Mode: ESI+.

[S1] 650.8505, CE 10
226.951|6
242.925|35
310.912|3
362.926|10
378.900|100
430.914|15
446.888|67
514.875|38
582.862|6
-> Reads as inorganic or metal-containing ion.

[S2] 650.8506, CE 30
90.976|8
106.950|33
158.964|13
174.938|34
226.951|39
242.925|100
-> Reads as inorganic or metal-containing ion.

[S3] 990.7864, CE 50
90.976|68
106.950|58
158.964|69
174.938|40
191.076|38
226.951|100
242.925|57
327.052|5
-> Reads as salt cluster ion (C11H18O29P2Na12K+).

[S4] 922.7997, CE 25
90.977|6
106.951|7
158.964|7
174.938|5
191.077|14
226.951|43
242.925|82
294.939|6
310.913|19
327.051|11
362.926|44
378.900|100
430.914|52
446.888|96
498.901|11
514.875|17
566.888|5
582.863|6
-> Reads as salt cluster ion (C13H9O22F6Na11K+).

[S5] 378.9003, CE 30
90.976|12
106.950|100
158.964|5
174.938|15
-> Reads as inorganic or metal-containing ion.

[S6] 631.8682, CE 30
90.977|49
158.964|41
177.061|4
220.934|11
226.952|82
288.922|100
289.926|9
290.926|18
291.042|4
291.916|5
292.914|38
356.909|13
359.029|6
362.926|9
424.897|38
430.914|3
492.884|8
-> Reads as inorganic or metal-containing ion.

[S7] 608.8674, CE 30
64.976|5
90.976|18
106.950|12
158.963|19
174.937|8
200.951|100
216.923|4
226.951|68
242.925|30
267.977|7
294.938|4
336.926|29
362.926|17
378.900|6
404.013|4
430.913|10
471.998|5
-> Reads as inorganic or metal-containing ion.

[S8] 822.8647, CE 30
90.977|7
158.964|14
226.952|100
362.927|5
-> Reads as salt cluster ion (C12H24O22S2Na7K2+).

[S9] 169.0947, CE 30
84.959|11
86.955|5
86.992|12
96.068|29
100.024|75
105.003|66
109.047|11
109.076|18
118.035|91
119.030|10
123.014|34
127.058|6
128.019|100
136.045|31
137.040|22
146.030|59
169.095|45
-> Reads as magnesium adduct ion (MgC7H15NO2+).

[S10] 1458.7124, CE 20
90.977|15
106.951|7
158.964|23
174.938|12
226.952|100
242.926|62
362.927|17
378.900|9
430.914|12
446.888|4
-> Reads as salt cluster ion (C22H4O22F30Na10K+).

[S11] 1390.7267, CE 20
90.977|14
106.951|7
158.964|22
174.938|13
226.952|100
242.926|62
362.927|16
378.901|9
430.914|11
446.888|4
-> Reads as salt cluster ion (C19H6O21F27Na10K2+).

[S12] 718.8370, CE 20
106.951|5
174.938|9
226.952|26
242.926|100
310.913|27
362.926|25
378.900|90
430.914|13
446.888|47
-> Reads as salt cluster ion (C10H10O20Na10K+).

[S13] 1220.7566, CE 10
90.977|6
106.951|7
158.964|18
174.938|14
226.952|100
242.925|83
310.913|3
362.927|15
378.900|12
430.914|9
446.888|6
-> Reads as salt cluster ion (C16H4N2O22F21Na9K+).

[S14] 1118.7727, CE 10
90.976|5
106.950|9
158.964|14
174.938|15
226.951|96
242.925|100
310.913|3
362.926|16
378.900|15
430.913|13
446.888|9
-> Reads as salt cluster ion (C15H6O17F21Na8K2+).

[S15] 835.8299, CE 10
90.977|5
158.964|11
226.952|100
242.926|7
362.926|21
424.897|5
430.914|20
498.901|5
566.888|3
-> Reads as salt cluster ion (C11H14NO24Na11K+).

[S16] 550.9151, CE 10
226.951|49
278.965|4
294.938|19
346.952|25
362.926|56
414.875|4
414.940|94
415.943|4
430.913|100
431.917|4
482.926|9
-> Reads as inorganic or metal-containing ion.

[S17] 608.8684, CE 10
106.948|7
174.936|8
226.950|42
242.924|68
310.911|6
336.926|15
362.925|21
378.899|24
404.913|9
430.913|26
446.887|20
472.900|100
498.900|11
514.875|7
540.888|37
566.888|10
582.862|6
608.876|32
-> Reads as inorganic or metal-containing ion.

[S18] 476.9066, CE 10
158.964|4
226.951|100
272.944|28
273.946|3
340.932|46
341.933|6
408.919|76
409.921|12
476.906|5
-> Reads as inorganic or metal-containing ion.

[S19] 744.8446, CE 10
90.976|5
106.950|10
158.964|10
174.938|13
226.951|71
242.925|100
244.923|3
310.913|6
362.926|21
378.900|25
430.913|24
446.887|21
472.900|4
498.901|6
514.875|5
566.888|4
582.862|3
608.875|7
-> Reads as salt cluster ion (C8H12O22SNa11+).

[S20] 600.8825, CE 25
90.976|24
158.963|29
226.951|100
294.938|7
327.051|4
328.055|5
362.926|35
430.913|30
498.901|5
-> Reads as inorganic or metal-containing ion.

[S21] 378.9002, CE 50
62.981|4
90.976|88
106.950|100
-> Reads as salt cluster ion (C5H5O10Na5K+).

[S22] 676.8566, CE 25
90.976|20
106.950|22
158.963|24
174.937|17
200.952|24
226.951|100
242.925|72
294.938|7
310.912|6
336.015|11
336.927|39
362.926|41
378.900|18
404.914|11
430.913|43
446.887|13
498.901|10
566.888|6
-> Reads as inorganic or metal-containing ion.

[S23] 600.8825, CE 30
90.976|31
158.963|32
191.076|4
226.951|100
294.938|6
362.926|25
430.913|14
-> Reads as inorganic or metal-containing ion.

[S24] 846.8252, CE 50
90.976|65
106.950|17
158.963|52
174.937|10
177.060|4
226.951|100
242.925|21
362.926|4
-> Reads as salt cluster ion (C11H16O23Na11K2+).

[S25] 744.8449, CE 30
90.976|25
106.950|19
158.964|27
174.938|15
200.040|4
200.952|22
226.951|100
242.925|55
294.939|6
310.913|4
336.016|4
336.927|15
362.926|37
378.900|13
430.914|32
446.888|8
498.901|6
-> Reads as salt cluster ion (C8H12O22SNa11+).

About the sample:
Species named by the depositors: Homo sapiens
Data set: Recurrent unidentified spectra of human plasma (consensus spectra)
